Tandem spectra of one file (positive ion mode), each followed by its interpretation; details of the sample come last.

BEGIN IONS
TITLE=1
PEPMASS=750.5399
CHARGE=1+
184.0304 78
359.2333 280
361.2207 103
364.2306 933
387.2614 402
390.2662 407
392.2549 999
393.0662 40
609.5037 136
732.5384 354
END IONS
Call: Best ion formula, uncertain: C43H77NO7P+. A better scan would help confirm this. Retention time: 46.4 min.

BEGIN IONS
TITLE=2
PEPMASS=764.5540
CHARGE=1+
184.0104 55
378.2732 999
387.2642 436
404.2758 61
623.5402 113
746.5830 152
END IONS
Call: Best ion formula, uncertain: C44H79NO7P+. A better scan would help confirm this. Retention time: 46.7 min.

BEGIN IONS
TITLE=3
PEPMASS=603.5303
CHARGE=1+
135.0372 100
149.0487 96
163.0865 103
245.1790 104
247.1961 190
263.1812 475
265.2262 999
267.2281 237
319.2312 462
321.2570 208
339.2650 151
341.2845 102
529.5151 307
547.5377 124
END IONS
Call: Best ion formula, uncertain: C39H71O4+. A better scan would help confirm this. Retention time: 47.0 min.

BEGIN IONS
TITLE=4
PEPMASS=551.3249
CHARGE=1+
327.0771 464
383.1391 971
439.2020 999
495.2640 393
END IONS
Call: [M+H]+ of C34H47O4P; a weak lead is bis(2,4-ditert-butylphenyl) phenyl phosphate, CC(C)(C)c1ccc(OP(=O)(Oc2ccccc2)Oc2ccc(C(C)(C)C)cc2C(C)(C)C)c(C(C)(C)C)c1 or something close to it. Class: Organic phosphoric acids and derivatives. Confidence 0.52. Retention time: 47.3 min.
Candidates for C34H47O4P [M+H]+, with the chance of each: bis(2,4-ditert-butylphenyl) phenyl phosphate, CC(C)(C)c1ccc(OP(=O)(Oc2ccccc2)Oc2ccc(C(C)(C)C)cc2C(C)(C)C)c(C(C)(C)C)c1, p=0.34 | something else, p=0.66
Assigned peaks: m/z 327.0771 C18H16O4P+ | m/z 383.1391 C22H24O4P+ | m/z 439.2020 C26H32O4P+ | m/z 495.2640 C30H40O4P+ (loss of C4H8)

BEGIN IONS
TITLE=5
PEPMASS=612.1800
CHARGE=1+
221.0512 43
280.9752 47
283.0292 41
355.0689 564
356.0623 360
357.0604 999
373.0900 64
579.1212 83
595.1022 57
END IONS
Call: Reads as siloxane background ion. A better scan would help confirm this. Confidence 0.93. Retention time: 47.5 min.

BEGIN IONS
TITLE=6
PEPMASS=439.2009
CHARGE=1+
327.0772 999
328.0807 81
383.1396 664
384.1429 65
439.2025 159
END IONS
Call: Ion C26H32O4P+, likely [M+H]+ of C26H31O4P; structure open. Confidence 0.78. Retention time: 47.6 min.
Candidates for C26H31O4P [M+H]+, with the chance of each: bis(4-tert-butylphenyl) phenyl phosphate, CC(C)(C)c1ccc(OP(=O)(Oc2ccccc2)Oc2ccc(C(C)(C)C)cc2)cc1, p=0.30 | bis(2-tert-butylphenyl) phenyl phosphate, CC(C)(C)c1ccccc1OP(=O)(Oc1ccccc1)Oc1ccccc1C(C)(C)C, p=0.12 | (2,4-ditert-butylphenyl) diphenyl phosphate, CC(C)(C)c1ccc(OP(=O)(Oc2ccccc2)Oc2ccccc2)c(C(C)(C)C)c1, p=0.03 | something else, p=0.55
Assigned peaks: m/z 327.0772 C18H16O4P+ | m/z 383.1396 C22H24O4P+ (loss of C4H8) | m/z 439.2025 precursor

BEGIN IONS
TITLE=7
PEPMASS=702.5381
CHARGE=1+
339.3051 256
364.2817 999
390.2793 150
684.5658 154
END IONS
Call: Best ion formula, uncertain: C39H77NO7P+. A better scan would help confirm this. Retention time: 47.9 min.

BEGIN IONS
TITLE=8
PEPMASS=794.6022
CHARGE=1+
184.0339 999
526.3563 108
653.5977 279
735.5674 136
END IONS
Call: Best ion formula, uncertain: C46H85NO7P+. A better scan would help confirm this. Much of the strong signal is not assigned to this ion. Retention time: 47.9 min.

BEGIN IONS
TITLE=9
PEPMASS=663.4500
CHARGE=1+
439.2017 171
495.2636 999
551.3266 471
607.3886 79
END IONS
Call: [M+H]+ of C42H63O4P; probably Tris(2,4-di-tert-butylphenyl)phosphate, CC(C)(C)c1ccc(OP(=O)(Oc2ccc(C(C)(C)C)cc2C(C)(C)C)Oc2ccc(C(C)(C)C)cc2C(C)(C)C)c(C(C)(C)C)c1 or a near isomer. Class: Organic phosphoric acids and derivatives. Confidence 0.75. Retention time: 48.0 min.
Candidates for C42H63O4P [M+H]+, with the chance of each: Tris(2,4-di-tert-butylphenyl)phosphate, CC(C)(C)c1ccc(OP(=O)(Oc2ccc(C(C)(C)C)cc2C(C)(C)C)Oc2ccc(C(C)(C)C)cc2C(C)(C)C)c(C(C)(C)C)c1, p=0.40 | tris(3,5-ditert-butylphenyl) phosphate, CC(C)(C)c1cc(OP(=O)(Oc2cc(C(C)(C)C)cc(C(C)(C)C)c2)Oc2cc(C(C)(C)C)cc(C(C)(C)C)c2)cc(C(C)(C)C)c1, p=0.04 | something else, p=0.56
Assigned peaks: m/z 439.2017 C26H32O4P+ | m/z 495.2636 C30H40O4P+ | m/z 551.3266 C34H48O4P+ | m/z 607.3886 C38H56O4P+ (loss of C4H8)

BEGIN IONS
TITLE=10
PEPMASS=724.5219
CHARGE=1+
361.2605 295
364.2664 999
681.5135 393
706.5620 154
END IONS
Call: Best ion formula, uncertain: C41H75NO7P+. Retention time: 48.1 min.

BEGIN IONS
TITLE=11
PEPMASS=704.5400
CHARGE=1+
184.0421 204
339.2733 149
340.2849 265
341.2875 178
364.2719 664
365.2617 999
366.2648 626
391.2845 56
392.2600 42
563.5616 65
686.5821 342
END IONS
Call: Best ion formula, uncertain: C42H74NO7+. A better scan would help confirm this. Much of the strong signal is not assigned to this ion. Retention time: 48.2 min.

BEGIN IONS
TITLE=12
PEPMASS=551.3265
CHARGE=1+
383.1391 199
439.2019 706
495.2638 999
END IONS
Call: Ion C34H48O4P+, likely [M+H]+ of C34H47O4P; structure open. Confidence 0.75. Retention time: 48.3 min.
Candidates for C34H47O4P [M+H]+, with the chance of each: bis(2,4-ditert-butylphenyl) phenyl phosphate, CC(C)(C)c1ccc(OP(=O)(Oc2ccccc2)Oc2ccc(C(C)(C)C)cc2C(C)(C)C)c(C(C)(C)C)c1, p=0.14 | CC(C)(C)c1ccc(OP(=O)(Oc2ccc(C(C)(C)C)cc2)Oc2ccc(C(C)(C)C)cc2C(C)(C)C)cc1 (in silico), p=0.03 | something else, p=0.83
Assigned peaks: m/z 383.1391 C22H24O4P+ | m/z 439.2019 C26H32O4P+ | m/z 495.2638 C30H40O4P+ (loss of C4H8)

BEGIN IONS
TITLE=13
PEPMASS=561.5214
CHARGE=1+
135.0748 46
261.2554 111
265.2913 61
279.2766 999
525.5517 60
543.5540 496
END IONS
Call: Best ion formula, uncertain: C37H69O3+. A better scan would help confirm this. Much of the strong signal is not assigned to this ion. Retention time: 48.4 min.

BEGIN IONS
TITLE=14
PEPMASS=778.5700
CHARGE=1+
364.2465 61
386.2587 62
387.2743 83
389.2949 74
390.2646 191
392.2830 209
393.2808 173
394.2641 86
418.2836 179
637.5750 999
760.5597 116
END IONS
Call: Best ion formula, uncertain: C45H81NO7P+. A better scan would help confirm this. Retention time: 48.5 min.

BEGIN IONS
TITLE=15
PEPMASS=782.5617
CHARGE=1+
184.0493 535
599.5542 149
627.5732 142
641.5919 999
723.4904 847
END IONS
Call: Best ion formula, uncertain: C44H81NO8P+. A better scan would help confirm this. Confidence 0.50. Retention time: 48.9 min.
Assigned peaks: m/z 723.4904 C41H72O8P+ (loss of C3H9N)

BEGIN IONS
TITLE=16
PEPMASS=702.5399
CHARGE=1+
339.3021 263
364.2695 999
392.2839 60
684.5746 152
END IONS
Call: Best ion formula, uncertain: C39H77NO7P+. Retention time: 48.9 min.

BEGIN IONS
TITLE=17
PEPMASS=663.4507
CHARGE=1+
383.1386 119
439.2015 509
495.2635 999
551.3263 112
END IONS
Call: [M+H]+ of C42H63O4P; probably Tris(2,4-di-tert-butylphenyl)phosphate, CC(C)(C)c1ccc(OP(=O)(Oc2ccc(C(C)(C)C)cc2C(C)(C)C)Oc2ccc(C(C)(C)C)cc2C(C)(C)C)c(C(C)(C)C)c1 or a near isomer. Class: Organic phosphoric acids and derivatives. Confidence 0.83. Retention time: 49.0 min.
Candidates for C42H63O4P [M+H]+, with the chance of each: Tris(2,4-di-tert-butylphenyl)phosphate, CC(C)(C)c1ccc(OP(=O)(Oc2ccc(C(C)(C)C)cc2C(C)(C)C)Oc2ccc(C(C)(C)C)cc2C(C)(C)C)c(C(C)(C)C)c1, p=0.43 | tris(3,5-ditert-butylphenyl) phosphate, CC(C)(C)c1cc(OP(=O)(Oc2cc(C(C)(C)C)cc(C(C)(C)C)c2)Oc2cc(C(C)(C)C)cc(C(C)(C)C)c2)cc(C(C)(C)C)c1, p=0.03 | something else, p=0.54
Assigned peaks: m/z 383.1386 C22H24O4P+ | m/z 439.2015 C26H32O4P+ | m/z 495.2635 C30H40O4P+ | m/z 551.3263 C34H48O4P+

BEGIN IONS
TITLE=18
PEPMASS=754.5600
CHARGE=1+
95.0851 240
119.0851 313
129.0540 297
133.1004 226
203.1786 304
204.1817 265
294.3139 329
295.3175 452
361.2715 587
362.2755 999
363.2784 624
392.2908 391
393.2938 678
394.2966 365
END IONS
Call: Fragments with one fitting formula: 133.1004 C10H13+, 129.0540 C6H9O3+, 119.0851 C9H11+, 95.0851 C7H11+. Formula: undetermined. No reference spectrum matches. Retention time: 49.0 min.

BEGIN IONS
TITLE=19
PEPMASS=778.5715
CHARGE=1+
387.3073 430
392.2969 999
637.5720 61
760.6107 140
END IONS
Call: Best ion formula, uncertain: C45H81NO7P+. A better scan would help confirm this. Retention time: 49.5 min.

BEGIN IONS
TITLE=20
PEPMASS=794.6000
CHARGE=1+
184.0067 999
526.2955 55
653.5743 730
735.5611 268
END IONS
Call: Best ion formula, uncertain: C46H85NO7P+. Class: Glycerophospholipids. Confidence 0.70. Retention time: 49.6 min.

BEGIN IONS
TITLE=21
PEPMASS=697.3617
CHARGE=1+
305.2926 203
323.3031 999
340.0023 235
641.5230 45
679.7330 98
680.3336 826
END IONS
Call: Tentative formulas, best first: C29H59N2NaO13P+ (score 0.15, explains 73%). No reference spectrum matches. Retention time: 49.9 min.

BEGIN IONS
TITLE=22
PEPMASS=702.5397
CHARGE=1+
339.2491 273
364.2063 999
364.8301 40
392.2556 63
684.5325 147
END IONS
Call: Best ion formula, uncertain: C39H77NO7P+. Retention time: 50.0 min.

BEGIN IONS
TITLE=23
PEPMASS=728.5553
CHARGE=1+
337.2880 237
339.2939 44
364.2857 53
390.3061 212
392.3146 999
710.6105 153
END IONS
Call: Ion formula C41H79NO7P+; adduct and structure open. Class: Glycerophospholipids. A better scan would help confirm this. Confidence 0.95. Retention time: 50.1 min.
Assigned peaks: m/z 337.2880 C25H37+ | m/z 392.3146 C24H42NO3+

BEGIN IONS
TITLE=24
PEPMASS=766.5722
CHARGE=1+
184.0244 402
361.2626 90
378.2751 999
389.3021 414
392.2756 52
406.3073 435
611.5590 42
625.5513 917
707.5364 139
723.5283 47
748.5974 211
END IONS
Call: Best ion formula, uncertain: C44H81NO7P+. Class: Glycerophospholipids. Confidence 0.66. Retention time: 50.2 min.
Assigned peaks: m/z 378.2751 C19H41NO4P+ | m/z 389.3021 C25H41O3+ | m/z 625.5513 C42H73O3+ | m/z 707.5364 C42H76O6P+ (loss of C2H5NO) | m/z 723.5283 C42H76O7P+ (loss of C2H5N)

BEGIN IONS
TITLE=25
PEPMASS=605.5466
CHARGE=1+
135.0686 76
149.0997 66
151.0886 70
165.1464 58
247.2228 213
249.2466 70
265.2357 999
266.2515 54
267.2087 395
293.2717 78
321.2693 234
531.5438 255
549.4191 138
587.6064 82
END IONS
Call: Ion formula C39H73O4+; adduct and structure open. A better scan would help confirm this. Retention time: 50.3 min.

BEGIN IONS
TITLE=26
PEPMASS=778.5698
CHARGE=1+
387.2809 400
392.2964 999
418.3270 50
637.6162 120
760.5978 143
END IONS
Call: Best ion formula, uncertain: C45H81NO7P+. A better scan would help confirm this. Retention time: 50.6 min.

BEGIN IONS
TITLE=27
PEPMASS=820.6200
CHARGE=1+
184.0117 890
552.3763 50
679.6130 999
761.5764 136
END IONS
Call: Best ion formula, uncertain: C48H87NO7P+. A better scan would help confirm this. Confidence 0.72. Retention time: 50.7 min.
Assigned peaks: m/z 679.6130 C43H84O3P+

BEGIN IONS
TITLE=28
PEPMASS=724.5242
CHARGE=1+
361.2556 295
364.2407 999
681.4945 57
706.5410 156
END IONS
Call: Best ion formula, uncertain: C41H75NO7P+. A better scan would help confirm this. Retention time: 50.9 min.

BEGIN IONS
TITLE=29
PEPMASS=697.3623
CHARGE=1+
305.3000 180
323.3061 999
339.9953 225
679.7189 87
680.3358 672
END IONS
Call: Mass differences fit NH3 to 680.3358. Formula: undetermined. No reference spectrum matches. Retention time: 51.0 min.

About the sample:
Species: Homo sapiens
MS platform: LTQ Orbitrap Velos
Preparation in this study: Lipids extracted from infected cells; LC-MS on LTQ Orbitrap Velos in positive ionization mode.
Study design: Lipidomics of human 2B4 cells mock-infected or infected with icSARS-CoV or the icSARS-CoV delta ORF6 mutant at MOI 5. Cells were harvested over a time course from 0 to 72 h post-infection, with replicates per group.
Material: cells
Method: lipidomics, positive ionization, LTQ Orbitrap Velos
Time: 72 h post-infection
Dose: MOI 5
Treatment: icSARS-CoV delta ORF6 mutant infection
Strain: 2B4
Study: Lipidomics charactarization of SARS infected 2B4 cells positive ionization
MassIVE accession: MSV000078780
